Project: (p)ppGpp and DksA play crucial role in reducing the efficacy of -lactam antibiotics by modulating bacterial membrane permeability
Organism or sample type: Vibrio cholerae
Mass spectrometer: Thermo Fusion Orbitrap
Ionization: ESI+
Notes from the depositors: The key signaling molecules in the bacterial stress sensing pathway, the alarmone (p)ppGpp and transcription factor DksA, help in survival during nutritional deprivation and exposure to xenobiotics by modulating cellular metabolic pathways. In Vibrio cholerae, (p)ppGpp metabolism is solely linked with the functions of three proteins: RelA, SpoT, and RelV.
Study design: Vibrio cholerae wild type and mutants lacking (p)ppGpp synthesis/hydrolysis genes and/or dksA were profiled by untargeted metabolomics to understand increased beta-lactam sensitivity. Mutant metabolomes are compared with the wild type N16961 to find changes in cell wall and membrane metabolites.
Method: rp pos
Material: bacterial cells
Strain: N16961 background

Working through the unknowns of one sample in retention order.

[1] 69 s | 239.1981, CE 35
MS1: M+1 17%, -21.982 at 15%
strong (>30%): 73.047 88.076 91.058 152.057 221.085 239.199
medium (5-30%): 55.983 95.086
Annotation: Reads as siloxane background ion.

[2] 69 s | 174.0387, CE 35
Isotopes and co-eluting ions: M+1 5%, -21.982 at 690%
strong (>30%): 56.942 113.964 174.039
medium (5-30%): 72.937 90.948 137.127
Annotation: Reads as inorganic or metal-containing ion. A better scan would help confirm this.

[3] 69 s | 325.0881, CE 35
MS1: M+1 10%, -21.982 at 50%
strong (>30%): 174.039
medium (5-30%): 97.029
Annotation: Likely guanine, Nc1nc(O)c2[nH]cnc2n1 (C5H5N5O, [2M+Na]+). Likely class: Imidazopyrimidines. This ion alone may not settle the call.
Peak assignments: 174.039 = C5H5N5NaO+

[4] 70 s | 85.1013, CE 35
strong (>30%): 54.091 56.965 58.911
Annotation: Tentative composition C6H13+. A better scan would help confirm this. Some main peaks are unassigned, so the spectrum may be mixed. The spectrum may be mixed.

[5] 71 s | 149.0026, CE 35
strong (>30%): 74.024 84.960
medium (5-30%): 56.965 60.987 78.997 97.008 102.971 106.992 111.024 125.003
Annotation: Probably not a sample metabolite as such: calcium adduct ion, CaC5H5N2O+. A better scan would help confirm this. The spectrum may be mixed.

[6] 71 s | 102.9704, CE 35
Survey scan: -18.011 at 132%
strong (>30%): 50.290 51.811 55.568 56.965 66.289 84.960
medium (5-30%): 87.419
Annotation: Reads as inorganic or metal-containing ion.

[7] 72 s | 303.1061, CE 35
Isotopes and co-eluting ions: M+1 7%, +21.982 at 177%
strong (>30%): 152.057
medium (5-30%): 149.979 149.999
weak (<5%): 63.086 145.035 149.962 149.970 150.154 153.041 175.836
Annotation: Likely guanine, Nc1nc(O)c2[nH]cnc2n1 (C5H5N5O, [2M+H]+). Likely class: Imidazopyrimidines. This ion alone may not settle the call.
Peak assignments: 152.057 = C5H6N5O+

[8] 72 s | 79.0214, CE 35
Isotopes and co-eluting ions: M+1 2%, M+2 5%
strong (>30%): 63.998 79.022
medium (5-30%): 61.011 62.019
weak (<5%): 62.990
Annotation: [M+H]+ of C2H6OS: Dimethyl sulfoxide, C[S+](C)[O-].
Peak assignments: 61.011 = C2H5S+ (H2O lost); 62.990 = CH3OS+ (CH4 lost); 79.022 = C2H7OS+ precursor
Chance of each structure for C2H6OS [M+H]+: Dimethyl sulfoxide, C[S+](C)[O-]: 0.90; other: 0.10

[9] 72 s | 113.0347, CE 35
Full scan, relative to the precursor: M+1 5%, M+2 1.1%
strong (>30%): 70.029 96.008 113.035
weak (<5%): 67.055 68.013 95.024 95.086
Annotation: Likely Uracil, O=c1cc[nH]c(=O)[nH]1 or a close isomer (C4H4N2O2, [M+H]+). Likely class: Diazines.
Peak assignments: 68.013 = C3H2NO+ (CH3NO lost); 70.029 = C3H4NO+ (HNCO lost); 95.024 = C4H3N2O+ (H2O lost); 96.008 = C4H2NO2+ (NH3 lost); 113.035 = C4H5N2O2+ precursor
Chance of each structure for C4H4N2O2 [M+H]+: Uracil, O=c1cc[nH]c(=O)[nH]1: 0.47; other: 0.53

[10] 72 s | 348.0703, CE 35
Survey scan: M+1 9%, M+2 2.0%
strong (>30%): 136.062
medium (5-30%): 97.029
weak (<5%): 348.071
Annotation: Likely adenosine 5'-monophosphate, Nc1ncnc2c1ncn2C1OC(COP(=O)(O)O)C(O)C1O or a close isomer (C10H14N5O7P, [M+H]+).
Peak assignments: 97.029 = C5H5O2+; 136.062 = C5H6N5+; 348.071 = C10H15N5O7P+ precursor
Chance of each structure for C10H14N5O7P [M+H]+: adenosine 5'-monophosphate, Nc1ncnc2c1ncn2C1OC(COP(=O)(O)O)C(O)C1O: 0.47; 2'-Adenylic acid, Nc1ncnc2c1ncn2C1OC(CO)C(O)C1OP(=O)(O)O: 0.10; 3'-AMP, Nc1ncnc2c1ncn2C1OC(CO)C(OP(=O)(O)O)C1O: 0.04; other: 0.39

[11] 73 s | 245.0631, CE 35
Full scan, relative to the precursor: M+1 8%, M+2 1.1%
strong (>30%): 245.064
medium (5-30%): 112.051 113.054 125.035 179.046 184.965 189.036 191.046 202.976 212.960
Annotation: By mass alone: 125.035 C5H5N2O2+, 112.051 C4H6N3O+.

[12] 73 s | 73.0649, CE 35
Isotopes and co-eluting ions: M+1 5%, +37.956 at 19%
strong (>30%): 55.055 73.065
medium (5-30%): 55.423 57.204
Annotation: C4H9O+; most likely C4H8O as [M+H]+. No structure assigned. A better scan would help confirm this.
Peak assignments: 55.055 = C4H7+ (H2O lost); 73.065 = C4H9O+ precursor
Chance of each structure for C4H8O [M+H]+: Butanone, CCC(C)=O: 0.28; 2-methylpropanal, CC(C)C=O: 0.12; Tetrahydrofuran, C1CCOC1: 0.06; 3-Buten-1-ol, C=CCCO: 0.05; Cyclobutanol, OC1CCC1: 0.03; other: 0.46

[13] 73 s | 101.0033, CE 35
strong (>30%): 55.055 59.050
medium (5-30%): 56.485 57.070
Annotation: Composition C2H6NaOS+; not identified further. This ion alone may not settle the call. Some main peaks are unassigned, so the spectrum may be mixed. The spectrum may be mixed.

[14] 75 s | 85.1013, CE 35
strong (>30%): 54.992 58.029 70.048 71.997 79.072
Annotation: Tentative composition C6H13+. Some main peaks are unassigned, so the spectrum may be mixed. The spectrum may be mixed.

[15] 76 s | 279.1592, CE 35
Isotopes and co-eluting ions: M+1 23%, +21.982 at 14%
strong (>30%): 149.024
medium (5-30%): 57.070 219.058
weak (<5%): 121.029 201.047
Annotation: Likely Dibutyl phthalate, CCCCOC(=O)c1ccccc1C(=O)OCCCC or a close isomer (C16H22O4, [M+H]+). Likely class: Benzene and substituted derivatives.
Peak assignments: 57.070 = C4H9+; 121.029 = C7H5O2+; 149.024 = C8H5O3+
Chance of each structure for C16H22O4 [M+H]+: Dibutyl phthalate, CCCCOC(=O)c1ccccc1C(=O)OCCCC: 0.82; Diisobutyl phthalate, CC(C)COC(=O)c1ccccc1C(=O)OCC(C)C: 0.06; other: 0.12
